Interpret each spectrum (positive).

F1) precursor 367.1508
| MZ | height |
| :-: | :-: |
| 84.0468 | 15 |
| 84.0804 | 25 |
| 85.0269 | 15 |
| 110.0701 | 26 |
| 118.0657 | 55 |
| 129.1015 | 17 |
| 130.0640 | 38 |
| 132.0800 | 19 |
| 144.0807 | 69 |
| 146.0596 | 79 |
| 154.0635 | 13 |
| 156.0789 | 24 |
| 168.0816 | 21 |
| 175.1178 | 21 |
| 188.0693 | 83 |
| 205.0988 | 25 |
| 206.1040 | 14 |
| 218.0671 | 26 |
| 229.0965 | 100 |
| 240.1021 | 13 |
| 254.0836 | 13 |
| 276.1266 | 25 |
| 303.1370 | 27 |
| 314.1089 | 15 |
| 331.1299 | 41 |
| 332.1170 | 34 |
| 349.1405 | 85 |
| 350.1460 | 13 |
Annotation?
[M+H]+ of C17H22N2O7; best candidate, uncertain: 1-beta-D-Glucopyranosyl-L-tryptophan, NC(Cc1cn(C2OC(CO)C(O)C(O)C2O)c2ccccc12)C(=O)O. (p = 0.65). tR 69 s.
Peak assignments: 84.0804: C5H10N+; 118.0657: C8H8N+; 129.1015: C6H13N2O+; 132.0800: C9H10N+; 144.0807: C10H10N+; 146.0596: C9H8NO+; 154.0635: C8H10O3+•; 168.0816: C12H10N+; 205.0988: C11H13N2O2+; 206.1040: C11H14N2O2+•; 218.0671: C8H12NO6+; 229.0965: C13H13N2O2+; 240.1021: C15H14NO2+; 331.1299: C17H19N2O5+; 349.1405: C17H21N2O6+
Structure candidates for C17H22N2O7 [M+H]+, most likely first: 1-beta-D-Glucopyranosyl-L-tryptophan, NC(Cc1cn(C2OC(CO)C(O)C(O)C2O)c2ccccc12)C(=O)O 65%; Tryptophan 2-C-mannoside, NC(Cc1c(C2OC(CO)C(O)C(O)C2O)[nH]c2ccccc12)C(=O)O 9%; something else 26%

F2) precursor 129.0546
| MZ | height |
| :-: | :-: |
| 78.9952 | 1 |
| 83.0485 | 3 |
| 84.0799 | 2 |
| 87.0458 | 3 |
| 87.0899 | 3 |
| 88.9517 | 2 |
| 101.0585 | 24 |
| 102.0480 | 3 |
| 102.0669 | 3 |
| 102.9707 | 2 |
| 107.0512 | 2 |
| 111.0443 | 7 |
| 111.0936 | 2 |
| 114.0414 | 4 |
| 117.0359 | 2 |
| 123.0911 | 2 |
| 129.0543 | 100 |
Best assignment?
Composition C6H9O3+; not identified further. A better scan would help confirm this. tR 71 s.

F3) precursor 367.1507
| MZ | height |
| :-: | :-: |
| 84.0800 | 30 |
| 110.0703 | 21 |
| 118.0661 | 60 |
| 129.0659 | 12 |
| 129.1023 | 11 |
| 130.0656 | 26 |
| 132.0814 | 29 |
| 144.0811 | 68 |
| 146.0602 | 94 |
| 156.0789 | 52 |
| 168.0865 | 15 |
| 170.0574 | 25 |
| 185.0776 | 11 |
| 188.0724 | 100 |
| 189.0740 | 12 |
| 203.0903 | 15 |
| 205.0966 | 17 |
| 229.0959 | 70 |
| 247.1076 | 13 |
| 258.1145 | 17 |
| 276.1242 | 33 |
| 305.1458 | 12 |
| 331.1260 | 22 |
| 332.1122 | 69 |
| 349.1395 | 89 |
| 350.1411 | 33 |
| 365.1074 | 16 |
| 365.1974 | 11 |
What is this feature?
Composition C17H23N2O7+; not identified further. (p = 1.00). tR 71 s.
Peak assignments: 84.0800: C5H10N+; 118.0661: C8H8N+; 129.0659: C5H9N2O2+; 129.1023: C6H13N2O+; 130.0656: C9H8N+; 132.0814: C9H10N+; 144.0811: C10H10N+; 146.0602: C9H8NO+; 168.0865: C5H14NO5+; 170.0574: C8H10O4+•; 185.0776: C4H13N2O6+; 205.0966: C11H13N2O2+; 229.0959: C10H15NO5+•; 247.1076: C13H15N2O3+; 258.1145: C15H16NO3+; 276.1242: C15H18NO4+; 332.1122: C17H18NO6+; 349.1395: C17H21N2O6+

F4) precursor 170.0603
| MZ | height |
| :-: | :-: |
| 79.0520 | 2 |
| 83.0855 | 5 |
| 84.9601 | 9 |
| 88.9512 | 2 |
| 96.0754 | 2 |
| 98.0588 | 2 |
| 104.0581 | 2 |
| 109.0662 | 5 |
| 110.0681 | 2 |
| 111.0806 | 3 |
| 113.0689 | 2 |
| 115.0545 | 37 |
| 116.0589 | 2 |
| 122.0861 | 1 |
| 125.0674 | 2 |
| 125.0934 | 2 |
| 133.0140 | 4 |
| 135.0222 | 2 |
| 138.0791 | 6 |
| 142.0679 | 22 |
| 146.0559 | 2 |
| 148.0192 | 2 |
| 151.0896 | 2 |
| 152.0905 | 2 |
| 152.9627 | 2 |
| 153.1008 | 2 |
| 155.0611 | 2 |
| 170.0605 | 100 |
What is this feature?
Composition C11H8NO+; not identified further. tR 71 s.

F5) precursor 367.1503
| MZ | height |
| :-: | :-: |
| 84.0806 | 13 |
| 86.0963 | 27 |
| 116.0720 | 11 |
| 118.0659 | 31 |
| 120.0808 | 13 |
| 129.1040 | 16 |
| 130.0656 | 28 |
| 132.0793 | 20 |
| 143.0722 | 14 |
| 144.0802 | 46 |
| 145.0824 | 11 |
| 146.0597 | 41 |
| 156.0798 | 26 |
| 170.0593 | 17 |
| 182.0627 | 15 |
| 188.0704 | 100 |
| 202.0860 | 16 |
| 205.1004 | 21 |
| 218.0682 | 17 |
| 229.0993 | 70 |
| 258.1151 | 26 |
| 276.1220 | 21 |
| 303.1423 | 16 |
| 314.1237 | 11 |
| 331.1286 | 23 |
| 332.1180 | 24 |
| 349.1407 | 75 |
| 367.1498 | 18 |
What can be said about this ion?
[M+H]+ of C17H22N2O7; best candidate, uncertain: 1-beta-D-Glucopyranosyl-L-tryptophan, NC(Cc1cn(C2OC(CO)C(O)C(O)C2O)c2ccccc12)C(=O)O. (p = 0.60). tR 72 s.
Peak assignments: 84.0806: C5H10N+; 86.0963: C5H12N+; 118.0659: C8H8N+; 120.0808: C8H10N+; 130.0656: C9H8N+; 143.0722: C10H9N+•; 144.0802: C10H10N+; 146.0597: C9H8NO+; 170.0593: C11H8NO+; 188.0704: C11H10NO2+; 202.0860: C12H12NO2+; 205.1004: C16H13+; 218.0682: C11H10N2O3+•; 276.1220: C15H18NO4+; 314.1237: C14H20NO7+; 331.1286: C17H19N2O5+; 349.1407: C17H21N2O6+; 367.1498: C17H23N2O7+ precursor
Structure candidates for C17H22N2O7 [M+H]+, most likely first: 1-beta-D-Glucopyranosyl-L-tryptophan, NC(Cc1cn(C2OC(CO)C(O)C(O)C2O)c2ccccc12)C(=O)O 60%; something else 40%

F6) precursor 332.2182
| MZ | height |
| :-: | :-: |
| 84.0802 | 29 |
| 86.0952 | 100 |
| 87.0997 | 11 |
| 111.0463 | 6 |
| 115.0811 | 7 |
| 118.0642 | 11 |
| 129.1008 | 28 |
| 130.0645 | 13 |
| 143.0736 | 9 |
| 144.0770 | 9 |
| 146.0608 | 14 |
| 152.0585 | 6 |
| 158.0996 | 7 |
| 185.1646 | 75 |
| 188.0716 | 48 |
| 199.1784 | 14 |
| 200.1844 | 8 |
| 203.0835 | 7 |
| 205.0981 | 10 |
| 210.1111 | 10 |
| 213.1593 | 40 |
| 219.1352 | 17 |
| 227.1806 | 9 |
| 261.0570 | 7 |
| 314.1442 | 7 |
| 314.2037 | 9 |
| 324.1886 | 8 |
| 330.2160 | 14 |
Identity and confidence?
Ion formula probably C15H30N3O5+. A better scan would help confirm this. tR 72 s.

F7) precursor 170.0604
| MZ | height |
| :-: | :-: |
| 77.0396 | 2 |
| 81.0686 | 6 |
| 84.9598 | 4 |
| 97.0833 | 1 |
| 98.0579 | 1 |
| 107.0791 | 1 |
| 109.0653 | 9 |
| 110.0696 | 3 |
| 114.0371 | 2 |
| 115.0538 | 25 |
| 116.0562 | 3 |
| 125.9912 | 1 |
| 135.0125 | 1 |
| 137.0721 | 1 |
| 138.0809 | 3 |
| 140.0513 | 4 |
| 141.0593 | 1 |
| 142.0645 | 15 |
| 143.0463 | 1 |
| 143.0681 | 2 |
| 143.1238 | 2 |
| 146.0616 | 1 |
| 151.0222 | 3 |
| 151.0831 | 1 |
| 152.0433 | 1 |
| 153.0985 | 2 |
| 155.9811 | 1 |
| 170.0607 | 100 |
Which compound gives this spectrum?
Likely formula C11H7NO ([M+H]+, ion C11H8NO+). (p = 0.83). tR 72 s.
Peak assignments: 77.0396: C6H5+; 115.0538: C9H7+; 142.0645: C10H8N+; 170.0607: C11H8NO+ precursor

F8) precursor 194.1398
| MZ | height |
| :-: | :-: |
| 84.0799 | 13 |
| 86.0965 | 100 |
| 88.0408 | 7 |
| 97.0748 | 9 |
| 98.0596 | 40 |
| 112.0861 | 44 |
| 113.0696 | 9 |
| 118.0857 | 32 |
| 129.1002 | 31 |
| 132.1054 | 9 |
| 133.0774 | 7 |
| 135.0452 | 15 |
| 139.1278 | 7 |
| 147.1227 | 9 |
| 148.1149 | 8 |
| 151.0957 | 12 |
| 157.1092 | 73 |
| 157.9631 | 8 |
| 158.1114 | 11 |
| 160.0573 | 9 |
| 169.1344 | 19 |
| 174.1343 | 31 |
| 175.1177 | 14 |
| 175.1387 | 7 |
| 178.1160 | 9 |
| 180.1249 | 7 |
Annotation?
Ion formula probably C8H20NO4+. A better scan would help confirm this. (p = 0.82). tR 73 s.
Peak assignments: 86.0965: C5H12N+; 98.0596: C5H8NO+; 118.0857: C5H12NO2+

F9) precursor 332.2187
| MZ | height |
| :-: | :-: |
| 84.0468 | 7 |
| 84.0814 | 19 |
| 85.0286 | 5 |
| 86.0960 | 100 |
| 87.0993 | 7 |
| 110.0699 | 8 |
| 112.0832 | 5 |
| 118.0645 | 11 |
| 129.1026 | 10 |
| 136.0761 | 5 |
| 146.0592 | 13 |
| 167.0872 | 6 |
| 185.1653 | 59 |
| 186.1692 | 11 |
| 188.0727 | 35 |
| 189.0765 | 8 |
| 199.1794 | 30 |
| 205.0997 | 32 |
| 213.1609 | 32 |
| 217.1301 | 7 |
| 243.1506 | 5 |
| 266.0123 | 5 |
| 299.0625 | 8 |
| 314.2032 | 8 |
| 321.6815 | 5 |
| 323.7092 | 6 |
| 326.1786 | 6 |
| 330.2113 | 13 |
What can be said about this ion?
Ion formula probably C15H30N3O5+. A better scan would help confirm this. (p = 0.82). tR 73 s.
Peak assignments: 84.0814: C5H10N+; 85.0286: C4H5O2+; 86.0960: C5H12N+; 118.0645: C8H8N+; 129.1026: C6H13N2O+; 136.0761: C8H10NO+; 185.1653: C10H21N2O+; 213.1609: C11H21N2O2+; 243.1506: C15H19N2O+
Structure candidates for C15H29N3O5 [M+H]+, most likely first: Leu-Val-Thr, CC(C)CC(N)C(=O)NC(C(=O)NC(C(=O)O)C(C)O)C(C)C 5%; Marimastat, CNC(=O)C(NC(=O)C(CC(C)C)C(O)C(=O)NO)C(C)(C)C 4%; Ile-Ser-Ile, CCC(C)C(N)C(=O)NC(CO)C(=O)NC(C(=O)O)C(C)CC 3%; Ile-Val-Thr, CCC(C)C(N)C(=O)NC(C(=O)NC(C(=O)O)C(C)O)C(C)C 3%; something else 85%

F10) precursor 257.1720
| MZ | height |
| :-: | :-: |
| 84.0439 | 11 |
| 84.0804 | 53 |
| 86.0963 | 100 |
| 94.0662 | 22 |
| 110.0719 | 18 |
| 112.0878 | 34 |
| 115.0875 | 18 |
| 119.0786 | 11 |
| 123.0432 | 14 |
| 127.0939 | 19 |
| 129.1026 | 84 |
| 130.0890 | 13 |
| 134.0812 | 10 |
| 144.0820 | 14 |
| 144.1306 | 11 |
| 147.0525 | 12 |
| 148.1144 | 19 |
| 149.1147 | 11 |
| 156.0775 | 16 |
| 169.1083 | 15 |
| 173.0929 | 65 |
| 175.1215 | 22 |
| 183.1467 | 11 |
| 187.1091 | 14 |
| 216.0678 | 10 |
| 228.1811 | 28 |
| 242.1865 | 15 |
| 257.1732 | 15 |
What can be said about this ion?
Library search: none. No formula scored well. Fragments with one fitting formula: 169.1083 C7H13N4O+, 86.0963 C5H12N+, 84.0804 C5H10N+. Commonly read as 86.0963 (leucine or isoleucine immonium), 84.0804 (lysine or pipecolate immonium), though other structures fit. tR 73 s.

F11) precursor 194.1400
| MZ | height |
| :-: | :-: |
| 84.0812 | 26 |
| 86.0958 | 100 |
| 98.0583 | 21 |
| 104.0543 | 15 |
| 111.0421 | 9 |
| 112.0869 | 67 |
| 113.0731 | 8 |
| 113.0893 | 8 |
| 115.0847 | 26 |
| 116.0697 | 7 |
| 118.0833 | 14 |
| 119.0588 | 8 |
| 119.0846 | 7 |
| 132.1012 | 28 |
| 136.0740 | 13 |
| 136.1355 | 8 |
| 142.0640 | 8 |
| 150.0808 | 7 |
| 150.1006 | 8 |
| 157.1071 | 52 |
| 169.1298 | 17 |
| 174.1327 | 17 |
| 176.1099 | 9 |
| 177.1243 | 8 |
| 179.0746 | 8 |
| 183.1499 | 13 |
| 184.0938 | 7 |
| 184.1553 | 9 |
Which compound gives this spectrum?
Ion formula probably C8H20NO4+. A better scan would help confirm this. tR 74 s.

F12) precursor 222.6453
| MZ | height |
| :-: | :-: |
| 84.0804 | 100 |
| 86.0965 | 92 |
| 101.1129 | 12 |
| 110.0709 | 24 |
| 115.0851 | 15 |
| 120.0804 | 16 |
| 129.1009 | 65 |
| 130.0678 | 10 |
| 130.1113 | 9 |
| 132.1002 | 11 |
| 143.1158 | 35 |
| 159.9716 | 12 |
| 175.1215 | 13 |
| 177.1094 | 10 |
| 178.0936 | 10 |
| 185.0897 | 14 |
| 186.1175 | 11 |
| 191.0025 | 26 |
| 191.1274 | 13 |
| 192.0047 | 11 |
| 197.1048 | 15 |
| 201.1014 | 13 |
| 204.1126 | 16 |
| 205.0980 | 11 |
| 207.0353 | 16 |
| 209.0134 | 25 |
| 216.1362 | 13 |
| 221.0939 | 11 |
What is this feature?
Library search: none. No formula scored well. tR 74 s.

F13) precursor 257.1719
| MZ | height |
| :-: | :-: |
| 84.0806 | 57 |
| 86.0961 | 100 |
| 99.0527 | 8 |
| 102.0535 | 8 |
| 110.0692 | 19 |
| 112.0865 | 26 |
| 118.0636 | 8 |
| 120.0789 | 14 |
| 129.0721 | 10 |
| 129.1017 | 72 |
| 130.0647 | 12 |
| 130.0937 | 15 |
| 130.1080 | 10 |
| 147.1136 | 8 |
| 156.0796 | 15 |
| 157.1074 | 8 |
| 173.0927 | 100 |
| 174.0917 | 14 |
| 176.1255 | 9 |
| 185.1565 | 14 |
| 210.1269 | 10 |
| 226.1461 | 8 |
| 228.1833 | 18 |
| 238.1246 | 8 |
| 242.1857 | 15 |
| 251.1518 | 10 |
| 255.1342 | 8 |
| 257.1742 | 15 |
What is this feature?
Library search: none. No formula scored well. Fragments with one fitting formula: 112.0865 C5H10N3+, 86.0961 C5H12N+, 84.0806 C5H10N+. Commonly read as 86.0961 (leucine or isoleucine immonium), 84.0806 (lysine or pipecolate immonium), though other structures fit. tR 74 s.

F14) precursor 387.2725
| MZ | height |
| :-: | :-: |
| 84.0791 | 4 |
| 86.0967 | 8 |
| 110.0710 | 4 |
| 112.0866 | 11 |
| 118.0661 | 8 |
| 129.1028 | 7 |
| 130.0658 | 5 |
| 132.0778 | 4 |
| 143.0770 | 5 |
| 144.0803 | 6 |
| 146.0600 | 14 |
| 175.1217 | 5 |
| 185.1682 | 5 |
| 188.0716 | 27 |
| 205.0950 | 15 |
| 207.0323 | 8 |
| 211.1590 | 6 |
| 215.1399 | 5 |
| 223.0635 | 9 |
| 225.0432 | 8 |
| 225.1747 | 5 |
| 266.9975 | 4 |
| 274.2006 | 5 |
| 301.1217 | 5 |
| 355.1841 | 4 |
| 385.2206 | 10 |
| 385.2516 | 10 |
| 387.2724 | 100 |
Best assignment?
Likely formula C17H34N6O4 ([M+H]+, ion C17H35N6O4+). Likely class: Polypeptides. (p = 0.89). tR 74 s.
Peak assignments: 86.0967: C5H12N+; 110.0710: C5H8N3+; 112.0866: C5H10N3+; 118.0661: C8H8N+; 129.1028: C6H13N2O+; 130.0658: C9H8N+; 132.0778: C4H10N3O2+; 144.0803: C10H10N+; 146.0600: C9H8NO+; 188.0716: C11H10NO2+; 205.0950: C9H11N5O+•; 215.1399: C10H19N2O3+; 387.2724: C17H35N6O4+ precursor

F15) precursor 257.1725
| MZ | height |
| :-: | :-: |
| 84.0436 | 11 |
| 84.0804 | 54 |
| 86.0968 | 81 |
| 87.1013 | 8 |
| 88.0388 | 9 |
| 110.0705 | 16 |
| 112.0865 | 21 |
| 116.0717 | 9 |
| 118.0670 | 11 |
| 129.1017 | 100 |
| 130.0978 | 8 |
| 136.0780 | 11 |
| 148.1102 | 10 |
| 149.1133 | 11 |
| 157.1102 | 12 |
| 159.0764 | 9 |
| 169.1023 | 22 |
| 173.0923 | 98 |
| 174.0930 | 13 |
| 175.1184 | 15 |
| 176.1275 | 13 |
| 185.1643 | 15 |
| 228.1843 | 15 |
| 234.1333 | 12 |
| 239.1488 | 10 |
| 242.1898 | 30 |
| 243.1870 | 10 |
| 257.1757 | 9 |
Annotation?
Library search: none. No formula scored well. Fragments with one fitting formula: 112.0865 C5H10N3+, 86.0968 C5H12N+, 84.0804 C5H10N+. Commonly read as 86.0968 (leucine or isoleucine immonium), 84.0804 (lysine or pipecolate immonium), though other structures fit. tR 75 s.

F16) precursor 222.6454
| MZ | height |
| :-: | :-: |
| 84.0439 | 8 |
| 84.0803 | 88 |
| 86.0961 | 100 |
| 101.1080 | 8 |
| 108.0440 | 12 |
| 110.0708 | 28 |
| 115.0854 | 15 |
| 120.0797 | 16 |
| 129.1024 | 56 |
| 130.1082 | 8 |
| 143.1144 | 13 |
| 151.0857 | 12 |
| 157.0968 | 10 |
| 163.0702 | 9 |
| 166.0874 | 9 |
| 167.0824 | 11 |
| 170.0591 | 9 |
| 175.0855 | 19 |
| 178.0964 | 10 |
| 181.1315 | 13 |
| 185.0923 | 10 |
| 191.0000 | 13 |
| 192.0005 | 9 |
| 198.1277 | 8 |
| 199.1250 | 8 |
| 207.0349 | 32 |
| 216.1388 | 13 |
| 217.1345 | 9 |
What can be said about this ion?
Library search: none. No formula scored well. tR 75 s.

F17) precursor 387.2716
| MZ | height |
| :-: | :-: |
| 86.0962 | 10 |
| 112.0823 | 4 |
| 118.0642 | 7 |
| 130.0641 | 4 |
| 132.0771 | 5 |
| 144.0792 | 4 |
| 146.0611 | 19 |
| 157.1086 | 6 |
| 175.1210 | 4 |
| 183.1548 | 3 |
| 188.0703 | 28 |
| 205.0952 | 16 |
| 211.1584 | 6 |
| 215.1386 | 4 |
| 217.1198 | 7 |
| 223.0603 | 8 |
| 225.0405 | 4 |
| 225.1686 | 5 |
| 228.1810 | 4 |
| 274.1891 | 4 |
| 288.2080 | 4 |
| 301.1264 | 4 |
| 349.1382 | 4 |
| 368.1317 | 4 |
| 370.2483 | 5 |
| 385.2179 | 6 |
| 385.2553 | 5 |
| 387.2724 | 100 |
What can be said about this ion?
Likely formula C17H34N6O4 ([M+H]+, ion C17H35N6O4+). Likely class: Polypeptides. (p = 0.89). tR 75 s.
Peak assignments: 86.0962: C5H12N+; 132.0771: C4H10N3O2+; 146.0611: C9H8NO+; 157.1086: C6H13N4O+; 188.0703: C11H10NO2+; 205.0952: C9H11N5O+•; 215.1386: C10H19N2O3+; 217.1198: C9H17N2O4+; 225.1686: C6H21N6O3+; 228.1810: C10H22N5O+; 288.2080: C15H24N6+•; 387.2724: C17H35N6O4+ precursor

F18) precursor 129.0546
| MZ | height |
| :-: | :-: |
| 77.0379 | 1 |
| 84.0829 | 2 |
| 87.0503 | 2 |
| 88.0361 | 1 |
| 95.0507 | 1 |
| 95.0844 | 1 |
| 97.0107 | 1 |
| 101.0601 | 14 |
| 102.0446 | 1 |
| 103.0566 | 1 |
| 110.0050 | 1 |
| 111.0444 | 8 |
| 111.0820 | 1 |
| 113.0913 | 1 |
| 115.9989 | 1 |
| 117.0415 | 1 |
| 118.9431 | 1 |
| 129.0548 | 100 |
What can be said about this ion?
Likely formula C6H8O3 ([M+H]+, ion C6H9O3+). (p = 0.87). tR 76 s.
Peak assignments: 101.0601: C5H9O2+; 111.0444: C6H7O2+; 129.0548: C6H9O3+ precursor
Structure candidates for C6H8O3 [M+H]+, most likely first: 5-hydroxy-6-methyl-4H-pyran-3-one, CC1=C(O)CC(=O)CO1 6%; 2-hydroxy-3-methyl-2H-pyran-5-one, CC1=CC(=O)COC1O 5%; hexa-2,3-dieneperoxoic acid, CCC=C=CC(=O)OO 5%; something else 84%

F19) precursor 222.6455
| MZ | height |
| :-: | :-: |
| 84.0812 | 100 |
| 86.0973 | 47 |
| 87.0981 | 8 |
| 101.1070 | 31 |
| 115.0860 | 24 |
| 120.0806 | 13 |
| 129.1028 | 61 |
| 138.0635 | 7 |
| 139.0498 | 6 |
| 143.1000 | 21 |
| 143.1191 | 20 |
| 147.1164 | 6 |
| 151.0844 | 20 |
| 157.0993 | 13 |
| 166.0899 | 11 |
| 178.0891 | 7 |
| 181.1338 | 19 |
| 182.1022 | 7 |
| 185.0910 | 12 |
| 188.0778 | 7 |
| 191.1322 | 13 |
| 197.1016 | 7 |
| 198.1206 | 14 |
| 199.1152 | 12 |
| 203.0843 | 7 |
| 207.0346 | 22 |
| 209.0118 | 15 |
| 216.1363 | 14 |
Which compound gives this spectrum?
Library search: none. No formula scored well. tR 76 s.

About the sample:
Species: Eggerthella lenta
Acquired on: maXis
Preparation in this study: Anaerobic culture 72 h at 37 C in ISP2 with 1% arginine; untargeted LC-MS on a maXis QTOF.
Strain: 1160AFAAUCSF
Time: 72 h
Medium: ISP2 with 1% arginine
Method: maXis
Setting: anaerobic, 37 C
Dataset: UCSF E lenta cultures of 30 isolates
Keywords: culture
Accession: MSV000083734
